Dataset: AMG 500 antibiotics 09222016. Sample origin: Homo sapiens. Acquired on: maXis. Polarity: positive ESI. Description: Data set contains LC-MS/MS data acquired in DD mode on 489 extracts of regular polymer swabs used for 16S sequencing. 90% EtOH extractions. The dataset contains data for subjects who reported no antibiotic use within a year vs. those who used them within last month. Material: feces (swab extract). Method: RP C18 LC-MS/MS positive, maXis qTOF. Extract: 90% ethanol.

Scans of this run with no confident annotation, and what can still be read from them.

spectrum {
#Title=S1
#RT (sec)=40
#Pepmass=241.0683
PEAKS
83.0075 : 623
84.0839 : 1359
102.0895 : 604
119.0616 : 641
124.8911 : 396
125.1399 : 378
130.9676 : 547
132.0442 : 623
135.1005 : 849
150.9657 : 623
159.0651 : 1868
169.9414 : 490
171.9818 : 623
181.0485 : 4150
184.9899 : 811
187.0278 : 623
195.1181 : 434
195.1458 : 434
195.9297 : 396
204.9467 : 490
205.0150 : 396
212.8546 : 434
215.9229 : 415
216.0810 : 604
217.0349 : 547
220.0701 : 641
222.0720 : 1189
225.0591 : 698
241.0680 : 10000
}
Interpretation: [M+Na]+ of C9H14O6; best candidate, uncertain: triacetin, CC(=O)OCC(COC(C)=O)OC(C)=O.

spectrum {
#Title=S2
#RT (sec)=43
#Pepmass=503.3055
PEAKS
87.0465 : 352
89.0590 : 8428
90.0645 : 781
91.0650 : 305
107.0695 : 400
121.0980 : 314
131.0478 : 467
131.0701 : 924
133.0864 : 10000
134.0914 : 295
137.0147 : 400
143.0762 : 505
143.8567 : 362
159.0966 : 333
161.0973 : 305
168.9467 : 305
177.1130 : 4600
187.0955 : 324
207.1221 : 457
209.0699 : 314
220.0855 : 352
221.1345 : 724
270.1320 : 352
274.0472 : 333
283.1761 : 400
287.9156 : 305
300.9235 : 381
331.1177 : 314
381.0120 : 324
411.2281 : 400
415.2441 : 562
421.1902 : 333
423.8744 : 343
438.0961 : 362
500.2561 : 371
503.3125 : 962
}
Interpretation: [M+H]+ of C22H46O12, probably undecaethylene glycol, OCCOCCOCCOCCOCCOCCOCCOCCOCCOCCOCCO. A better scan would help confirm this. Estimated probability 0.77.
Fragment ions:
  89.0590 C4H9O2+ from *CCOCCO
  107.0695 C4H11O3+ from *OCCOCCO
  131.0701 C6H11O3+
  133.0864 C6H13O3+ from *CCOCCOCCO
  177.1130 C8H17O4+ from *CCOCCOCCOCCO
  207.1221 C9H19O5+ from *COCCOCCOCCOCCO
Possible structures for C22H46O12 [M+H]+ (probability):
  undecaethylene glycol, OCCOCCOCCOCCOCCOCCOCCOCCOCCOCCOCCO (0.77)
  something else (0.23)

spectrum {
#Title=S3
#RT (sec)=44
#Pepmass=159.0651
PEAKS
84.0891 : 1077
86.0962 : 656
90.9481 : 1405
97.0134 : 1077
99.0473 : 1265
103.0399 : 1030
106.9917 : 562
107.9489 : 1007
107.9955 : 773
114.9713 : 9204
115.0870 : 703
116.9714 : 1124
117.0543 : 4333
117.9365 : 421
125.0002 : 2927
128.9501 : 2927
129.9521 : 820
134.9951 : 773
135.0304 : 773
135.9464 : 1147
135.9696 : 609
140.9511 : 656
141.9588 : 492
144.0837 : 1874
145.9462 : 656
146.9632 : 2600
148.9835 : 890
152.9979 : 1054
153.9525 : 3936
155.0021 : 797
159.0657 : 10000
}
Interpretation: Ion formula probably C7H11O4+. Possibly formed in the source. Some main peaks are unassigned, so the spectrum may be mixed.

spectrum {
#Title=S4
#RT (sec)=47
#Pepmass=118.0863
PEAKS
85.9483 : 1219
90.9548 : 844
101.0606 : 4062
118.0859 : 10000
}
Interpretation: Ion formula probably C5H12NO2+. Estimated probability 0.84.
Fragment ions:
  101.0606 C5H9O2+
  118.0859 C5H12NO2+ precursor

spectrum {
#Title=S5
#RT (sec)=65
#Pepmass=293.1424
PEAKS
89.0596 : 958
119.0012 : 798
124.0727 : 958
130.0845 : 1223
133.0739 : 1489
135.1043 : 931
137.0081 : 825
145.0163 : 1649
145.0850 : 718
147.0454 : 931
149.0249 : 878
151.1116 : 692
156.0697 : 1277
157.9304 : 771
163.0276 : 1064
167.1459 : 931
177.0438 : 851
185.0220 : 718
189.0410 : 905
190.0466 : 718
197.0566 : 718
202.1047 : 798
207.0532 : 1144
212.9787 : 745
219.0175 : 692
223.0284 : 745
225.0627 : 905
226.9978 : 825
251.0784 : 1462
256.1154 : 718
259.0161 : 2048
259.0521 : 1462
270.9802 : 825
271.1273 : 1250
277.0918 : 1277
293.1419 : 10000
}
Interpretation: By mass alone: 151.1116 C10H15O+, 89.0596 C4H9O2+.

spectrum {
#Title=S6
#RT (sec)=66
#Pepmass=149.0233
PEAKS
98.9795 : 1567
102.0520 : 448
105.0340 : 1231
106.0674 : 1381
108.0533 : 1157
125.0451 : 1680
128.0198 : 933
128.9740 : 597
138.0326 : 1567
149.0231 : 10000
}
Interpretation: Ion formula probably C8H5O3+.

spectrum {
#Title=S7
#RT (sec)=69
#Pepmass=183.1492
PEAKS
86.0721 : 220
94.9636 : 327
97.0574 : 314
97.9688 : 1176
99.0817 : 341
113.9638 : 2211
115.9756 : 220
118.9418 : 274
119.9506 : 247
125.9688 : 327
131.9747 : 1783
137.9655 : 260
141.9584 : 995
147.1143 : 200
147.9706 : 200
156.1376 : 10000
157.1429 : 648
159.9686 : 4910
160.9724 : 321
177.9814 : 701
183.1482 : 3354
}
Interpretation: C10H19N2O+; most likely C10H18N2O as [M+H]+. No structure assigned.

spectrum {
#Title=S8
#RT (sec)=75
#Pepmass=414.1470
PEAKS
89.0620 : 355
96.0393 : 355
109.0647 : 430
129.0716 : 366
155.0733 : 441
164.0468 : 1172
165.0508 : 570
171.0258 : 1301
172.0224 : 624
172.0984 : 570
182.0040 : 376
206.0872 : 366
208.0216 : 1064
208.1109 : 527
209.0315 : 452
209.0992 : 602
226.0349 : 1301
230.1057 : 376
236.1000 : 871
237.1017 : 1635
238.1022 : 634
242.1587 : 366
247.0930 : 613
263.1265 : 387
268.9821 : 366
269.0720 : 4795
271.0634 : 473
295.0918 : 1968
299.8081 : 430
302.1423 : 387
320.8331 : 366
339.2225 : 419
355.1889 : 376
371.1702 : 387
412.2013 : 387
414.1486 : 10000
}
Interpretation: C21H24N3O4S+; most likely C21H23N3O4S as [M+H]+. No structure assigned. Class: Benzothiazepines. A better scan would help confirm this. Estimated probability 0.88.
Fragment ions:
  109.0647 C7H9O+
  164.0468 C9H8O3+•
  171.0258 C11H7S+
  172.0224 C10H6NS+
  209.0992 C12H17OS+
  237.1017 C15H13N2O+
  269.0720 C12H15NO4S+•
  414.1486 C21H24N3O4S+ precursor
Possible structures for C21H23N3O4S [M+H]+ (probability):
  O=C(O)COCCN1CCN(C2=Nc3ccc(O)cc3Sc3ccccc32)CC1 (in silico) (0.13)
  something else (0.87)

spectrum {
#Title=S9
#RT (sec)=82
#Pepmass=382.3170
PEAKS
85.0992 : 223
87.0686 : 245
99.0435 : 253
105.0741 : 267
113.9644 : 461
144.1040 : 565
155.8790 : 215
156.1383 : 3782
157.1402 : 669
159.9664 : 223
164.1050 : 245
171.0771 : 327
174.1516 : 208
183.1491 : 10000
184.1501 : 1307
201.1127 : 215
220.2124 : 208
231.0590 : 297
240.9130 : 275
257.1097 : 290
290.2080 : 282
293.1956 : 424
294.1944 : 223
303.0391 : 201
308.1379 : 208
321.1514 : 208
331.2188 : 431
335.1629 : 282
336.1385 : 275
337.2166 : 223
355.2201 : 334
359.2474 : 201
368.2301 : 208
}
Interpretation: Ion formula probably C20H40N5O2+. This ion alone may not settle the call. Estimated probability 0.54.
Fragment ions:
  156.1383 C9H18NO+
  183.1491 C10H19N2O+

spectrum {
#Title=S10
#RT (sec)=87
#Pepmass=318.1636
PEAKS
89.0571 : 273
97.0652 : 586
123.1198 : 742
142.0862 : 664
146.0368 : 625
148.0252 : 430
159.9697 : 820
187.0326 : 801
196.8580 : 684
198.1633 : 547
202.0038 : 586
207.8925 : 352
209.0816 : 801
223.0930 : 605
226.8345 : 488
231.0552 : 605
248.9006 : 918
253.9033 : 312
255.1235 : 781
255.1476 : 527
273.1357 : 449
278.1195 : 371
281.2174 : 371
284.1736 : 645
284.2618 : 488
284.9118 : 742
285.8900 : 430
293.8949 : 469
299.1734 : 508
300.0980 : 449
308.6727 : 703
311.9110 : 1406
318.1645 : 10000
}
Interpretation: By mass alone: 97.0652 C6H9O+.

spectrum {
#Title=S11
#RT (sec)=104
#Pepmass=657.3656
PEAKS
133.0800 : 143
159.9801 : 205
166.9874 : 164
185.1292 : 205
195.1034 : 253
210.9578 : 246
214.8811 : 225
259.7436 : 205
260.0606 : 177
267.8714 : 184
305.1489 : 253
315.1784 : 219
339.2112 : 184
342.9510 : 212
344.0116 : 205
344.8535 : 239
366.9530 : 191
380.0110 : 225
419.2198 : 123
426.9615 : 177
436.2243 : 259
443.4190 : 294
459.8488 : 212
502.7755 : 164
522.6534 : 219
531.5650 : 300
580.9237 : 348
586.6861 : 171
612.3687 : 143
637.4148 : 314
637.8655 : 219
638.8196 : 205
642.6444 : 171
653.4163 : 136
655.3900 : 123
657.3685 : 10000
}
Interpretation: Ion formula probably C28H58NaO15+. This ion alone may not settle the call.

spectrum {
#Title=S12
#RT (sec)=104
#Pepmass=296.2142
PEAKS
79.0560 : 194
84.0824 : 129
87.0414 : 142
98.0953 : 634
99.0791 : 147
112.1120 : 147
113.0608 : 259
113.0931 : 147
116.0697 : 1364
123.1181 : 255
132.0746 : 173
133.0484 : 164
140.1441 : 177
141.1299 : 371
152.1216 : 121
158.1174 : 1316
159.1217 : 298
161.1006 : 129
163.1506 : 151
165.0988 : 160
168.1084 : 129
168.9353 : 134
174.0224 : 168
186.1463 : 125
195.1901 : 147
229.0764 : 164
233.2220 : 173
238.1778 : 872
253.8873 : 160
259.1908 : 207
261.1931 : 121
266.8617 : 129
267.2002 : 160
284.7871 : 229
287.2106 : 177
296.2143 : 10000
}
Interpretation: By mass alone: 112.1120 C7H14N+.

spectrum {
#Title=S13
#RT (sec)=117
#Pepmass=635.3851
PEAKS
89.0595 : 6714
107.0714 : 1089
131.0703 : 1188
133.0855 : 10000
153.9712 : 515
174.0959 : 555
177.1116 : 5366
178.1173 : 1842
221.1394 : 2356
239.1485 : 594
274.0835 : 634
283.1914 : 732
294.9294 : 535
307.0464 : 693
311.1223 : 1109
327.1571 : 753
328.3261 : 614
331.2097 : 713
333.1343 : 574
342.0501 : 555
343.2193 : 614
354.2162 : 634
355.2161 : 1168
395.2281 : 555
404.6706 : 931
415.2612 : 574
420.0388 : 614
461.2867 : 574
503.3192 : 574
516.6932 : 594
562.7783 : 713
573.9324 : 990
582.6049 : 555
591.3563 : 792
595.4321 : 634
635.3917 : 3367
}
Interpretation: [M+H]+ of C28H58O15, probably HO-PEG14-OH, OCCOCCOCCOCCOCCOCCOCCOCCOCCOCCOCCOCCOCCOCCO. Estimated probability 0.85.
Fragment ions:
  89.0595 C4H9O2+ from *CCOCCO
  131.0703 C6H11O3+
  133.0855 C6H13O3+ from *CCOCCOCCO
  177.1116 C8H17O4+ from *CCOCCOCCOCCO
  239.1485 C10H23O6+ from *OCCOCCOCCOCCOCCO
  333.1343 C18H21O6+
  591.3563 C26H55O14+
  635.3917 C28H59O15+ precursor
Possible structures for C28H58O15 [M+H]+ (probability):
  HO-PEG14-OH, OCCOCCOCCOCCOCCOCCOCCOCCOCCOCCOCCOCCOCCOCCO (0.85)
  something else (0.15)

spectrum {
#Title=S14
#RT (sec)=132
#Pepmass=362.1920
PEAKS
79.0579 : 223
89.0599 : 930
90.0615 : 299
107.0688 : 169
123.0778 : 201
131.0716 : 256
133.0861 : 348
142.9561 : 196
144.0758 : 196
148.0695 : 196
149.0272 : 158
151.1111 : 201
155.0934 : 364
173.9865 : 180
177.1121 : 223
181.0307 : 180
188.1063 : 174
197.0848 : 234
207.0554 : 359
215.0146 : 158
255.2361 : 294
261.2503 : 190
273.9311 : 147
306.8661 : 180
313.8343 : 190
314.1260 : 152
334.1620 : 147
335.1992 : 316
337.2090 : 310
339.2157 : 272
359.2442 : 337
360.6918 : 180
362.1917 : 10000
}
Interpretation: By mass alone: 133.0861 C6H13O3+, 89.0599 C4H9O2+.

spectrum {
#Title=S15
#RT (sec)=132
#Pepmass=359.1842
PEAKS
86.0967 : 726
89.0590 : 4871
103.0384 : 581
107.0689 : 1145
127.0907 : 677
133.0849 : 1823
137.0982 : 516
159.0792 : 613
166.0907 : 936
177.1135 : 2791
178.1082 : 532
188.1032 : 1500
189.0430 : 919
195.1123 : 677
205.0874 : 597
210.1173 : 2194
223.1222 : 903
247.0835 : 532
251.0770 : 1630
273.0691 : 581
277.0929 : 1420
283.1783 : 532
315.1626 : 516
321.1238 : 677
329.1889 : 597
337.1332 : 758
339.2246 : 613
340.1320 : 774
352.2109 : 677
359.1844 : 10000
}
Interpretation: By mass alone: 103.0384 C4H7O3+, 89.0590 C4H9O2+, 86.0967 C5H12N+.
